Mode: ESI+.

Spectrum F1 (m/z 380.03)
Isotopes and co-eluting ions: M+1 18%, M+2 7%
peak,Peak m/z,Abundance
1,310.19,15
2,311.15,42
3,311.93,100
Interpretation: Reads as inorganic or metal-containing ion. A better scan would help confirm this. Eluted at 1625 s. CE 35.

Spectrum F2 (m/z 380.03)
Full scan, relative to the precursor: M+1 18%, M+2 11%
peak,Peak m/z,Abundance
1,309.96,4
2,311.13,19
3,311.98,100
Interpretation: Reads as inorganic or metal-containing ion. A better scan would help confirm this. Eluted at 1679 s. CE 35.

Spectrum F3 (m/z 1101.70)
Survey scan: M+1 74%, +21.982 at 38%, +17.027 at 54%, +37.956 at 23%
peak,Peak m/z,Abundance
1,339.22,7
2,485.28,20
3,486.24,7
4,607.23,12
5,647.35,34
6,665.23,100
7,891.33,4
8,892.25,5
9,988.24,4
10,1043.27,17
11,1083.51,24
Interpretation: [M+H]+ of C60H92N8O11; a weak lead is Aureobasidin A, CCC(C)C1NC(=O)C2CCCN2C(=O)C(Cc2ccccc2)N(C)C(=O)C(Cc2ccccc2)NC(=O)C(C(C)C)N(C)C(=O)C(C(C)CC)OC(=O)C(C(C)(C)O)N(C)C(=O)C(CC(C)C)NC(=O)C(C(C)C)N(C)C1=O or something close to it. A better scan would help confirm this. Eluted at 1698 s. CE 35.
Candidates for C60H92N8O11 [M+H]+, with the chance of each: 0.52 Aureobasidin A, CCC(C)C1NC(=O)C2CCCN2C(=O)C(Cc2ccccc2)N(C)C(=O)C(Cc2ccccc2)NC(=O)C(C(C)C)N(C)C(=O)C(C(C)CC)OC(=O)C(C(C)(C)O)N(C)C(=O)C(CC(C)C)NC(=O)C(C(C)C)N(C)C1=O; 0.04 CCC(C)C1OC(=O)C(C(C)(C)O)N(C)C(=O)C(CC(C)C)NC(=O)C(C(C)C)N(C)C(=O)C(CC(C)C)NC(=O)C2CCCN2C(=O)C(Cc2ccccc2)N(C)C(=O)C(Cc2ccccc2)NC(=O)C(C(C)C)N(C)C1=O; 0.44 none of these

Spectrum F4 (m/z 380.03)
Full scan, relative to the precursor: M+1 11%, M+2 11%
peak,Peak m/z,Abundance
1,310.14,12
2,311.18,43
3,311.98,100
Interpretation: Reads as inorganic or metal-containing ion. A better scan would help confirm this. Eluted at 1723 s. CE 35.

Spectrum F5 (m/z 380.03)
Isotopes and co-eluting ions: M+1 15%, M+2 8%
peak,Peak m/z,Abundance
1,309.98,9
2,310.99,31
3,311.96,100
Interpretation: Reads as inorganic or metal-containing ion. A better scan would help confirm this. Eluted at 1762 s. CE 35.

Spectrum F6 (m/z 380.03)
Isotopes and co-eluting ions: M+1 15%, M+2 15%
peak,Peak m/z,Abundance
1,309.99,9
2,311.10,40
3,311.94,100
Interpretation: Reads as inorganic or metal-containing ion. A better scan would help confirm this. Eluted at 1801 s. CE 35.

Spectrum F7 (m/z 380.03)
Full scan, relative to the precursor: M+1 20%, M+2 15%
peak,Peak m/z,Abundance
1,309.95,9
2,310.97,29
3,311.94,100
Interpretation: Reads as inorganic or metal-containing ion. A better scan would help confirm this. Eluted at 1845 s. CE 35.

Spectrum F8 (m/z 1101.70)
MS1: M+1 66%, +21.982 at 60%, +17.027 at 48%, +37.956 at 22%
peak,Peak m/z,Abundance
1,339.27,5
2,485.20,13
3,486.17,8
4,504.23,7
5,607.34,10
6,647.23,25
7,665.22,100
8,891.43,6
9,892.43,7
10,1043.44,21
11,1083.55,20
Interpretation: [M+H]+ of C60H92N8O11; a weak lead is Aureobasidin A, CCC(C)C1NC(=O)C2CCCN2C(=O)C(Cc2ccccc2)N(C)C(=O)C(Cc2ccccc2)NC(=O)C(C(C)C)N(C)C(=O)C(C(C)CC)OC(=O)C(C(C)(C)O)N(C)C(=O)C(CC(C)C)NC(=O)C(C(C)C)N(C)C1=O or something close to it. A better scan would help confirm this. Eluted at 1848 s. CE 35.
Candidates for C60H92N8O11 [M+H]+, with the chance of each: 0.52 Aureobasidin A, CCC(C)C1NC(=O)C2CCCN2C(=O)C(Cc2ccccc2)N(C)C(=O)C(Cc2ccccc2)NC(=O)C(C(C)C)N(C)C(=O)C(C(C)CC)OC(=O)C(C(C)(C)O)N(C)C(=O)C(CC(C)C)NC(=O)C(C(C)C)N(C)C1=O; 0.06 CCC(C)C1OC(=O)C(C(C)(C)O)N(C)C(=O)C(CC(C)C)NC(=O)C(C(C)C)N(C)C(=O)C(CC(C)C)NC(=O)C2CCCN2C(=O)C(Cc2ccccc2)N(C)C(=O)C(Cc2ccccc2)NC(=O)C(C(C)C)N(C)C1=O; 0.03 CCC(C)C1NC(=O)C2CCCN2C(=O)C(Cc2ccccc2)N(C)C(=O)C(Cc2ccccc2)NC(=O)C(C(C)C)N(C)C(=O)C(C(C)CC)OC(=O)C(C(O)CC)N(C)C(=O)C(CC(C)C)NC(=O)C(C(C)C)N(C)C1=O; 0.03 CCC(C)C1NC(=O)C2CCCN2C(=O)C(Cc2ccccc2)N(C)C(=O)C(Cc2ccccc2)NC(=O)C(C(C)C)N(C)C(=O)C(C(C)CC)OC(=O)C(C(C)CO)N(C)C(=O)C(CC(C)C)NC(=O)C(C(C)C)N(C)C1=O; 0.36 none of these

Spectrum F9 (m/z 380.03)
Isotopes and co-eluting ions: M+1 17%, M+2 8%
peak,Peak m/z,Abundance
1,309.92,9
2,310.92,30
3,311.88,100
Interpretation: Reads as inorganic or metal-containing ion. A better scan would help confirm this. Eluted at 1891 s. CE 35.

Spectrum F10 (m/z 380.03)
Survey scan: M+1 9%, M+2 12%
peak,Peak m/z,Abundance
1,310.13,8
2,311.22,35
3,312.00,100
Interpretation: Reads as inorganic or metal-containing ion. A better scan would help confirm this. Eluted at 1953 s. CE 35.

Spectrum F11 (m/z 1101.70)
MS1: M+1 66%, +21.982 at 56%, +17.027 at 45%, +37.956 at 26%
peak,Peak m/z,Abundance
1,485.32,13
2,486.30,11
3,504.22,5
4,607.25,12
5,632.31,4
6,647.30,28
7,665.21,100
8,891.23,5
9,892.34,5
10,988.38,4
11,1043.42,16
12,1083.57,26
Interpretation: [M+H]+ of C60H92N8O11; a weak lead is Aureobasidin A, CCC(C)C1NC(=O)C2CCCN2C(=O)C(Cc2ccccc2)N(C)C(=O)C(Cc2ccccc2)NC(=O)C(C(C)C)N(C)C(=O)C(C(C)CC)OC(=O)C(C(C)(C)O)N(C)C(=O)C(CC(C)C)NC(=O)C(C(C)C)N(C)C1=O or something close to it. A better scan would help confirm this. Eluted at 1969 s. CE 35.
Candidates for C60H92N8O11 [M+H]+, with the chance of each: 0.52 Aureobasidin A, CCC(C)C1NC(=O)C2CCCN2C(=O)C(Cc2ccccc2)N(C)C(=O)C(Cc2ccccc2)NC(=O)C(C(C)C)N(C)C(=O)C(C(C)CC)OC(=O)C(C(C)(C)O)N(C)C(=O)C(CC(C)C)NC(=O)C(C(C)C)N(C)C1=O; 0.03 CCC(C)C1OC(=O)C(C(C)(C)O)N(C)C(=O)C(CC(C)C)NC(=O)C(C(C)C)N(C)C(=O)C(CC(C)C)NC(=O)C2CCCN2C(=O)C(Cc2ccccc2)N(C)C(=O)C(Cc2ccccc2)NC(=O)C(C(C)C)N(C)C1=O; 0.45 none of these

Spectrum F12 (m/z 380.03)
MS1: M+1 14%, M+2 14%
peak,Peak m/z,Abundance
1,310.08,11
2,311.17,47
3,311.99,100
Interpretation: Reads as inorganic or metal-containing ion. A better scan would help confirm this. Eluted at 1982 s. CE 35.

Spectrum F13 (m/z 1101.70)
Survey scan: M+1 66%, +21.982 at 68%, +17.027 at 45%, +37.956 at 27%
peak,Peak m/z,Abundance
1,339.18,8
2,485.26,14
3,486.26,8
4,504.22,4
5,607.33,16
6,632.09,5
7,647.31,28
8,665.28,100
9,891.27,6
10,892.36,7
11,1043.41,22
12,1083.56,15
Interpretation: [M+H]+ of C60H92N8O11; a weak lead is Aureobasidin A, CCC(C)C1NC(=O)C2CCCN2C(=O)C(Cc2ccccc2)N(C)C(=O)C(Cc2ccccc2)NC(=O)C(C(C)C)N(C)C(=O)C(C(C)CC)OC(=O)C(C(C)(C)O)N(C)C(=O)C(CC(C)C)NC(=O)C(C(C)C)N(C)C1=O or something close to it. A better scan would help confirm this. Eluted at 2005 s. CE 35.
Candidates for C60H92N8O11 [M+H]+, with the chance of each: 0.52 Aureobasidin A, CCC(C)C1NC(=O)C2CCCN2C(=O)C(Cc2ccccc2)N(C)C(=O)C(Cc2ccccc2)NC(=O)C(C(C)C)N(C)C(=O)C(C(C)CC)OC(=O)C(C(C)(C)O)N(C)C(=O)C(CC(C)C)NC(=O)C(C(C)C)N(C)C1=O; 0.48 none of these

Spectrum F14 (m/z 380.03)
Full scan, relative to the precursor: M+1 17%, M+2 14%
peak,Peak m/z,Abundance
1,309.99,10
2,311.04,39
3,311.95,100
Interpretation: Reads as inorganic or metal-containing ion. A better scan would help confirm this. Eluted at 2027 s. CE 35.

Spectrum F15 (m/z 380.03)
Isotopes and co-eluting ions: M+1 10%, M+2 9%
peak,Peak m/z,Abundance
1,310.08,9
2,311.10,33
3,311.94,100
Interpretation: Reads as inorganic or metal-containing ion. A better scan would help confirm this. Eluted at 2070 s. CE 35.

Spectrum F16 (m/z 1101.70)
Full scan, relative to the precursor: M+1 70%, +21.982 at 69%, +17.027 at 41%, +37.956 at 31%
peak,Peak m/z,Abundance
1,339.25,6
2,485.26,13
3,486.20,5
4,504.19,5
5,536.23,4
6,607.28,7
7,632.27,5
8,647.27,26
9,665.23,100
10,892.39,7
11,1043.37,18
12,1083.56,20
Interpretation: [M+H]+ of C60H92N8O11; a weak lead is Aureobasidin A, CCC(C)C1NC(=O)C2CCCN2C(=O)C(Cc2ccccc2)N(C)C(=O)C(Cc2ccccc2)NC(=O)C(C(C)C)N(C)C(=O)C(C(C)CC)OC(=O)C(C(C)(C)O)N(C)C(=O)C(CC(C)C)NC(=O)C(C(C)C)N(C)C1=O or something close to it. A better scan would help confirm this. Eluted at 2104 s. CE 35.
Candidates for C60H92N8O11 [M+H]+, with the chance of each: 0.58 Aureobasidin A, CCC(C)C1NC(=O)C2CCCN2C(=O)C(Cc2ccccc2)N(C)C(=O)C(Cc2ccccc2)NC(=O)C(C(C)C)N(C)C(=O)C(C(C)CC)OC(=O)C(C(C)(C)O)N(C)C(=O)C(CC(C)C)NC(=O)C(C(C)C)N(C)C1=O; 0.06 CCC(C)C1OC(=O)C(C(C)(C)O)N(C)C(=O)C(CC(C)C)NC(=O)C(C(C)C)N(C)C(=O)C(CC(C)C)NC(=O)C2CCCN2C(=O)C(Cc2ccccc2)N(C)C(=O)C(Cc2ccccc2)NC(=O)C(C(C)C)N(C)C1=O; 0.03 CCC(C)C1NC(=O)C2CCCN2C(=O)C(Cc2ccccc2)N(C)C(=O)C(Cc2ccccc2)NC(=O)C(C(C)C)N(C)C(=O)C(C(C)CC)OC(=O)C(C(O)CC)N(C)C(=O)C(CC(C)C)NC(=O)C(C(C)C)N(C)C1=O; 0.33 none of these

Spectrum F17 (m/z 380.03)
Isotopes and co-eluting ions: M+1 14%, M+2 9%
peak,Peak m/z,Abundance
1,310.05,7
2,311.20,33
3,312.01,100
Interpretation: Reads as inorganic or metal-containing ion. A better scan would help confirm this. Eluted at 2117 s. CE 35.

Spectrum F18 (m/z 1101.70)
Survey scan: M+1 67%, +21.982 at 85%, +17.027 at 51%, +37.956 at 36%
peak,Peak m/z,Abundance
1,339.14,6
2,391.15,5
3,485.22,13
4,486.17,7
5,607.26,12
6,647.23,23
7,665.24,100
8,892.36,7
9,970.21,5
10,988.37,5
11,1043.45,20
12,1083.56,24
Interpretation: [M+H]+ of C60H92N8O11; a weak lead is Aureobasidin A, CCC(C)C1NC(=O)C2CCCN2C(=O)C(Cc2ccccc2)N(C)C(=O)C(Cc2ccccc2)NC(=O)C(C(C)C)N(C)C(=O)C(C(C)CC)OC(=O)C(C(C)(C)O)N(C)C(=O)C(CC(C)C)NC(=O)C(C(C)C)N(C)C1=O or something close to it. A better scan would help confirm this. Eluted at 2141 s. CE 35.
Candidates for C60H92N8O11 [M+H]+, with the chance of each: 0.52 Aureobasidin A, CCC(C)C1NC(=O)C2CCCN2C(=O)C(Cc2ccccc2)N(C)C(=O)C(Cc2ccccc2)NC(=O)C(C(C)C)N(C)C(=O)C(C(C)CC)OC(=O)C(C(C)(C)O)N(C)C(=O)C(CC(C)C)NC(=O)C(C(C)C)N(C)C1=O; 0.06 CCC(C)C1OC(=O)C(C(C)(C)O)N(C)C(=O)C(CC(C)C)NC(=O)C(C(C)C)N(C)C(=O)C(CC(C)C)NC(=O)C2CCCN2C(=O)C(Cc2ccccc2)N(C)C(=O)C(Cc2ccccc2)NC(=O)C(C(C)C)N(C)C1=O; 0.04 CCC(C)C1NC(=O)C2CCCN2C(=O)C(Cc2ccccc2)N(C)C(=O)C(Cc2ccccc2)NC(=O)C(C(C)C)N(C)C(=O)C(C(C)CC)OC(=O)C(C(O)CC)N(C)C(=O)C(CC(C)C)NC(=O)C(C(C)C)N(C)C1=O; 0.38 none of these

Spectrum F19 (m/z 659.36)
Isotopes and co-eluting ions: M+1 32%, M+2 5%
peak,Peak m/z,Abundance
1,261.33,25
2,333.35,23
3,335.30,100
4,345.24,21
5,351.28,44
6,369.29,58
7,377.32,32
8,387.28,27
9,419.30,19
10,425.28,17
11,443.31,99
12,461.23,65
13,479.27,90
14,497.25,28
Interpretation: Best ion formula, uncertain: C33H55O13+. The call may need more than this one scan. Eluted at 2176 s. CE 35.

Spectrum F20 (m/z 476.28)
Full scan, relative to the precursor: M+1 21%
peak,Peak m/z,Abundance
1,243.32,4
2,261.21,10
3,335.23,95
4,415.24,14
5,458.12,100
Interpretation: Best ion formula, uncertain: C23H43NO7P+. A better scan would help confirm this. Eluted at 2283 s. CE 35.

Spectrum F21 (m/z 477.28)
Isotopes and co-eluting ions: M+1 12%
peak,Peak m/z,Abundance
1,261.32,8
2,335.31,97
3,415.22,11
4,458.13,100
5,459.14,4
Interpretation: Best ion formula, uncertain: C23H43NO7P+. What was isolated is the M+1 isotope of that ion. Eluted at 2284 s. CE 35.

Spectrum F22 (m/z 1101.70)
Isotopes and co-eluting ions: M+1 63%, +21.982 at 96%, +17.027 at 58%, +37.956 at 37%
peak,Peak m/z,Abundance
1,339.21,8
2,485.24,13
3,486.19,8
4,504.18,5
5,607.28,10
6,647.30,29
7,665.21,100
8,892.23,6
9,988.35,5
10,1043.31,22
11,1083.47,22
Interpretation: [M+H]+ of C60H92N8O11; a weak lead is Aureobasidin A, CCC(C)C1NC(=O)C2CCCN2C(=O)C(Cc2ccccc2)N(C)C(=O)C(Cc2ccccc2)NC(=O)C(C(C)C)N(C)C(=O)C(C(C)CC)OC(=O)C(C(C)(C)O)N(C)C(=O)C(CC(C)C)NC(=O)C(C(C)C)N(C)C1=O or something close to it. A better scan would help confirm this. Eluted at 2303 s. CE 35.
Candidates for C60H92N8O11 [M+H]+, with the chance of each: 0.52 Aureobasidin A, CCC(C)C1NC(=O)C2CCCN2C(=O)C(Cc2ccccc2)N(C)C(=O)C(Cc2ccccc2)NC(=O)C(C(C)C)N(C)C(=O)C(C(C)CC)OC(=O)C(C(C)(C)O)N(C)C(=O)C(CC(C)C)NC(=O)C(C(C)C)N(C)C1=O; 0.09 CCC(C)C1OC(=O)C(C(C)(C)O)N(C)C(=O)C(CC(C)C)NC(=O)C(C(C)C)N(C)C(=O)C(CC(C)C)NC(=O)C2CCCN2C(=O)C(Cc2ccccc2)N(C)C(=O)C(Cc2ccccc2)NC(=O)C(C(C)C)N(C)C1=O; 0.04 CCC(C)C1NC(=O)C2CCCN2C(=O)C(Cc2ccccc2)N(C)C(=O)C(Cc2ccccc2)NC(=O)C(C(C)C)N(C)C(=O)C(C(C)CC)OC(=O)C(C(O)CC)N(C)C(=O)C(CC(C)C)NC(=O)C(C(C)C)N(C)C1=O; 0.04 CCC(C)C1N=C(O)C2CCCN2C(=O)C(C(O)c2ccccc2)N(C)C(=O)C(Cc2ccccc2)N=C(O)C(C(C)C)N(C)C(=O)C(C(C)CC)OC(=O)C(C(C)C)N(C)C(=O)C(CC(C)C)N=C(O)C(C(C)C)N(C)C1=O; 0.03 CCC(C)C1NC(=O)C2CCCN2C(=O)C(Cc2ccccc2)N(C)C(=O)C(Cc2ccccc2)NC(=O)C(C(C)C)N(C)C(=O)C(C(C)CC)OC(=O)C(C(C)CO)N(C)C(=O)C(CC(C)C)NC(=O)C(C(C)C)N(C)C1=O; 0.28 none of these

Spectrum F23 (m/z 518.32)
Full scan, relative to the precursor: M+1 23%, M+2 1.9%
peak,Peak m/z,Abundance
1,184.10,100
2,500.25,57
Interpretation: Best ion formula, uncertain: C26H49NO7P+. Likely class: Glycerophospholipids. A better scan would help confirm this. Eluted at 2338 s. CE 35.

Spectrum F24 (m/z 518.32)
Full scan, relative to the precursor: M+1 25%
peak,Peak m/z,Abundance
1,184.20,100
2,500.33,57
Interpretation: Best ion formula, uncertain: C26H49NO7P+. A better scan would help confirm this. Eluted at 2341 s. CE 35.

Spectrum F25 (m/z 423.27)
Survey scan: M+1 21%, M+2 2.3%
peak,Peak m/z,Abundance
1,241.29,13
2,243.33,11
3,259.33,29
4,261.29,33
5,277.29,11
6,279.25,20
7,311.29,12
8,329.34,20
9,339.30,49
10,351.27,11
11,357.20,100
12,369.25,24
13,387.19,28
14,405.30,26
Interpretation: Best ion formula, uncertain: C24H39O6+. The call may need more than this one scan. Eluted at 2365 s. CE 35.

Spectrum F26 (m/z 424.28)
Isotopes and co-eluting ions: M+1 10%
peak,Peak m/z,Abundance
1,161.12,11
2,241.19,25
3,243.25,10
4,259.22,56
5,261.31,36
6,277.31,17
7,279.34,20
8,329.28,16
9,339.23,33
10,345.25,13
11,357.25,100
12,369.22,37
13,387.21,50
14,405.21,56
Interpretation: Best ion formula, uncertain: C22H38N3O5+. The call may need more than this one scan. Eluted at 2366 s. CE 35.

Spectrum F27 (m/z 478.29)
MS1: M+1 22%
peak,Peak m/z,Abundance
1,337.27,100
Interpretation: Best ion formula, uncertain: C23H45NO7P+. A better scan would help confirm this. Eluted at 2384 s. CE 35.

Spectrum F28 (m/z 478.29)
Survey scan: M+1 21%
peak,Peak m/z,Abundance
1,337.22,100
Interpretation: Best ion formula, uncertain: C23H45NO7P+. A better scan would help confirm this. Eluted at 2385 s. CE 35.

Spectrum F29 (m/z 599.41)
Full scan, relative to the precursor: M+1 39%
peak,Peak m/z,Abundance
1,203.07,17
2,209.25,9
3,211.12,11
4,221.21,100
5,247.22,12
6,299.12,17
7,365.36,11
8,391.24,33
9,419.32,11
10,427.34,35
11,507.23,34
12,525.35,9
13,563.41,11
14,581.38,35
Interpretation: Best ion formula, uncertain: C40H55O4+. The call may need more than this one scan. Eluted at 2397 s. CE 35.

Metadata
Source given for the study: Spinacia oleracea
Mass spectrometer: LTQ-FT (Thermo Fisher Scientific)
Sample: organism: Spinacia oleracea; tissue: leaf; treatment: UV cut film; cultivar: Nihon
Repository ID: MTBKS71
